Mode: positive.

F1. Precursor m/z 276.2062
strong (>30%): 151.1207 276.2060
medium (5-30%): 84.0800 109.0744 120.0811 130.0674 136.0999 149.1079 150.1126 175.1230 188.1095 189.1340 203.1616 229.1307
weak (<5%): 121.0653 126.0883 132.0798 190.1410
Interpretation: Fragments with one fitting formula: 132.0798 C9H10N+, 120.0811 C8H10N+, 84.0800 C5H10N+. Formula: undetermined. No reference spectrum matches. Observed at 148 s.

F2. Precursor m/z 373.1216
strong (>30%): 373.1223 [C19H21N2O4S+ (precursor)]
medium (5-30%): 132.0812 150.0897 [C9H12NO+ (piece *CCc1ccc(C(C)O)cn1)] 355.1109 [C19H19N2O3S+]
weak (<5%): 86.0958 [C5H12N+] 134.0570 135.0671 [C8H9NO+•] 136.0745 [C8H10NO+ (piece *Cc1ccc(C(C)O)cn1)] 137.0796 151.0991 [C9H13NO+•] 152.1009 188.1263 200.0143 [C11H6NOS+] 225.1486 355.1683 356.1155 357.1116 371.1578
Interpretation: Likely Hydroxypioglitazone, CC(O)c1ccc(CCOc2ccc(CC3SC(=O)NC3=O)cc2)nc1 (C19H20N2O4S, [M+H]+). Class: Phenol ethers. Observed at 155 s.
Possible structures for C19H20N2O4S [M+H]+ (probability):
- Hydroxypioglitazone, CC(O)c1ccc(CCOc2ccc(CC3SC(=O)NC3=O)cc2)nc1: 0.81
- CCc1ccc(C(O)COc2ccc(CC3SC(=O)NC3=O)cc2)nc1: 0.06
- not listed: 0.13

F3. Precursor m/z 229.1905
strong (>30%): 86.0947 128.1063 [C7H14NO+] 145.1333 [C7H17N2O+] 170.1495 229.1915 [C12H25N2O2+ (precursor)]
medium (5-30%): 111.0576 126.0912 [C7H12NO+] 130.0449 138.0883 145.0433 146.1359 146.9565 179.0648 187.1818 188.1727 189.0413 193.8300 224.0813
Interpretation: Ion C12H25N2O2+, likely [M+H]+ of C12H24N2O2; structure open. The call may need more than this one scan. Observed at 155 s.
Possible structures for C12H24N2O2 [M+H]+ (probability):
- CCCCC(=O)NCCCCCNC(C)=O (in silico): 0.11
- CC(=O)NCCCCCNC(=O)CC(C)C (in silico): 0.05
- not listed: 0.84

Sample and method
Organism: Homo sapiens
Acquired on: maXis
Study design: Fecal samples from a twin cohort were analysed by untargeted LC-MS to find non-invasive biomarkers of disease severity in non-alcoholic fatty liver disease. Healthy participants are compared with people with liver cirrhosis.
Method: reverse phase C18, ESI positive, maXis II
Extract: methanol-water (1:1)
Clinical group: healthy
Material: feces
Study: twin study
Keywords: fecal, NAFLD, twins
